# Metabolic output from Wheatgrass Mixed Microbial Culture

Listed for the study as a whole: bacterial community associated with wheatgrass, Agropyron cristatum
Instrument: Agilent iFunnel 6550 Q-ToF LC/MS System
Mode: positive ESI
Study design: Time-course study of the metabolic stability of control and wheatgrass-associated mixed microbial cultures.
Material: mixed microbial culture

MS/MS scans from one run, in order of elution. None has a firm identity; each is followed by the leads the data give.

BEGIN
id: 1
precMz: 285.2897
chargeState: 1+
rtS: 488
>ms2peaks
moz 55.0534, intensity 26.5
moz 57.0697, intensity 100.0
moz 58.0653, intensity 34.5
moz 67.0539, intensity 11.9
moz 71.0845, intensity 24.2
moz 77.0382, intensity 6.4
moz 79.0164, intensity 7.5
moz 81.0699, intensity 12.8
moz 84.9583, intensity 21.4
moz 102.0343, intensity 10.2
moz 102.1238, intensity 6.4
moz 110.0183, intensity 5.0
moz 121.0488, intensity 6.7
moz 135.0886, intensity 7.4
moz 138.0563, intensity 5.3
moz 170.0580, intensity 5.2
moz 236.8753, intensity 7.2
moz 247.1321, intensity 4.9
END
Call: C17H37N2O+; most likely C17H36N2O as [M+H]+. No structure assigned.
Peak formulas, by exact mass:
  m/z 81.0699 C6H9+
  m/z 77.0382 C6H5+
  m/z 71.0845 C5H11+
  m/z 67.0539 C5H7+
  m/z 58.0653 C3H8N+
  m/z 57.0697 C4H9+
  m/z 55.0534 C4H7+
Structure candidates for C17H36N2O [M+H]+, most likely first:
  N-[3-(Dimethylamino)propyl]dodecanamide, CCCCCCCCCCCC(=O)NCCCN(C)C (14%)
  other (86%)

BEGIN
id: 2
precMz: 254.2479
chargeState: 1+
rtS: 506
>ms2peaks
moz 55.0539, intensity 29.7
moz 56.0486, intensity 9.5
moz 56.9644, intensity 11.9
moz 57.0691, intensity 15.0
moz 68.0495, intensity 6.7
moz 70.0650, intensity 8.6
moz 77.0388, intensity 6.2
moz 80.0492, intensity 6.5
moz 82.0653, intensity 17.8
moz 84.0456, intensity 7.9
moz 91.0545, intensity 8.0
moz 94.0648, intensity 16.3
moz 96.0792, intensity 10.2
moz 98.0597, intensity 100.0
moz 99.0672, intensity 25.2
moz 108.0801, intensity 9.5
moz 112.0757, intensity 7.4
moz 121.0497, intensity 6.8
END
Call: C16H32NO+; most likely C16H31NO as [M+H]+. No structure assigned.
Peak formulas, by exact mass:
  m/z 112.0757 C6H10NO+
  m/z 108.0801 C7H10N+
  m/z 98.0597 C5H8NO+
  m/z 94.0648 C6H8N+
  m/z 91.0545 C7H7+
  m/z 82.0653 C5H8N+
  m/z 80.0492 C5H6N+
  m/z 77.0388 C6H5+
  m/z 70.0650 C4H8N+
  m/z 68.0495 C4H6N+
  m/z 57.0691 C4H9+
  m/z 56.0486 C3H6N+
  m/z 55.0539 C4H7+

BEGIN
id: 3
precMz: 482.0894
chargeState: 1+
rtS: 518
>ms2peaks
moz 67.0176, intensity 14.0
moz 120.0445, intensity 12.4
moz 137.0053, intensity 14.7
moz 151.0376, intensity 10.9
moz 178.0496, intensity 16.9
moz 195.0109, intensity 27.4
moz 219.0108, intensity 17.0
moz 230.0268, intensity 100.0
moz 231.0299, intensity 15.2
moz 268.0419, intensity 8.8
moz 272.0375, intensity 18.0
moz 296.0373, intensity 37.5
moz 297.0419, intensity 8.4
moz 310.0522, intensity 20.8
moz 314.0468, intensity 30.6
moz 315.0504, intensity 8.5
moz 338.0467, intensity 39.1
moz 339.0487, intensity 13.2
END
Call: Tentative formulas, best first: C16H24N3O10S2+, score 0.63. Assuming C16H24N3O10S2+: assigned ions: 338.0467 C10H16N3O6S2+, 314.0468 C8H16N3O6S2+, 296.0373 C8H14N3O5S2+, 195.0109 C9H7O3S+, 178.0496 C9H8NO3+, 137.0053 C7H5OS+, 120.0445 C7H6NO+, 67.0176 C4H3O+.

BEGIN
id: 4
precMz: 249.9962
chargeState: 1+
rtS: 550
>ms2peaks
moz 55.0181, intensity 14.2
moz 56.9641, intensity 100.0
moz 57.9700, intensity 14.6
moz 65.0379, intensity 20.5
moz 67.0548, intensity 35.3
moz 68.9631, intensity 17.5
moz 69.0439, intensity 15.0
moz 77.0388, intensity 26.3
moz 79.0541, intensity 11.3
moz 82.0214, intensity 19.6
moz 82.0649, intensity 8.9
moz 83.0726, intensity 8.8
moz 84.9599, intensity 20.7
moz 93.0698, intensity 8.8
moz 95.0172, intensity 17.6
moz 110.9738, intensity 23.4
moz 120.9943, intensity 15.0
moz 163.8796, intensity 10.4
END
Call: By mass alone: 55.0181 C3H3O+.

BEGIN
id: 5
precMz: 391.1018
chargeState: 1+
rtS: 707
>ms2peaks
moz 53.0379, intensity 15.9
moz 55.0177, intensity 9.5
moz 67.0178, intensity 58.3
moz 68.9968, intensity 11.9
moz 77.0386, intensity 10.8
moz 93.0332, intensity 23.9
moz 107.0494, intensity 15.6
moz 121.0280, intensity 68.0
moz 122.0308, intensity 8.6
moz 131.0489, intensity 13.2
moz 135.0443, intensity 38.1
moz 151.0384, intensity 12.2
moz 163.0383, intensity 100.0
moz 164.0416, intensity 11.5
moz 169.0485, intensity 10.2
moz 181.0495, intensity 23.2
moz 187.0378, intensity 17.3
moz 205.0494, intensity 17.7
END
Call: C19H19O9+; most likely C19H18O9 as [M+H]+. No structure assigned.
Peak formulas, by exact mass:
  m/z 205.0494 C11H9O4+
  m/z 187.0378 C11H7O3+
  m/z 181.0495 C9H9O4+
  m/z 169.0485 C8H9O4+
  m/z 163.0383 C9H7O3+
  m/z 151.0384 C8H7O3+
  m/z 135.0443 C8H7O2+
  m/z 131.0489 C9H7O+
  m/z 121.0280 C7H5O2+
  m/z 107.0494 C7H7O+
  m/z 93.0332 C6H5O+
  m/z 77.0386 C6H5+
  m/z 68.9968 C3HO2+
  m/z 67.0178 C4H3O+
  m/z 55.0177 C3H3O+
  m/z 53.0379 C4H5+

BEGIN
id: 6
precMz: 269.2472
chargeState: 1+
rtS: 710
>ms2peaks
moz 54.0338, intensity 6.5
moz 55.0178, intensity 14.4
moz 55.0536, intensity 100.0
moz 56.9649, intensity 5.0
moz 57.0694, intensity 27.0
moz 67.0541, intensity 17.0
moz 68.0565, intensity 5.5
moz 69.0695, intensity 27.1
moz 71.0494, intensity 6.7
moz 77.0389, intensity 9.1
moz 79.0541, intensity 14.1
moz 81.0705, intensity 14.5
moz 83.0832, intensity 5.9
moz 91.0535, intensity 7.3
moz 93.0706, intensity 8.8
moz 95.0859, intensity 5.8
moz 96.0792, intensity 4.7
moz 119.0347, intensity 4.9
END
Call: C17H33O2+; most likely C17H32O2 as [M+H]+. No structure assigned.
Peak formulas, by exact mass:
  m/z 95.0859 C7H11+
  m/z 93.0706 C7H9+
  m/z 91.0535 C7H7+
  m/z 81.0705 C6H9+
  m/z 79.0541 C6H7+
  m/z 77.0389 C6H5+
  m/z 71.0494 C4H7O+
  m/z 69.0695 C5H9+
  m/z 67.0541 C5H7+
  m/z 57.0694 C4H9+
  m/z 55.0536 C4H7+
  m/z 55.0178 C3H3O+

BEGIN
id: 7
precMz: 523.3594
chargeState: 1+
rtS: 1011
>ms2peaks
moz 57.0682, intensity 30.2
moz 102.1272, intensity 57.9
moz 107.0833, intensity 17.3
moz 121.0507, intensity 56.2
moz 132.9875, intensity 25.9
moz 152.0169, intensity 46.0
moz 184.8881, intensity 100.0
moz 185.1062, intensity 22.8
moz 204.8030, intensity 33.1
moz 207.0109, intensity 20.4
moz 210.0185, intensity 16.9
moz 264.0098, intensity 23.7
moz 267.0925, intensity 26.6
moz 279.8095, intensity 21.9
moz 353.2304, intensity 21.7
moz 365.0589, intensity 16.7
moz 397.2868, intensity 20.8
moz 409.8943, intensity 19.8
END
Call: By mass alone: 121.0507 C5H5N4+, 102.1272 C6H16N+.
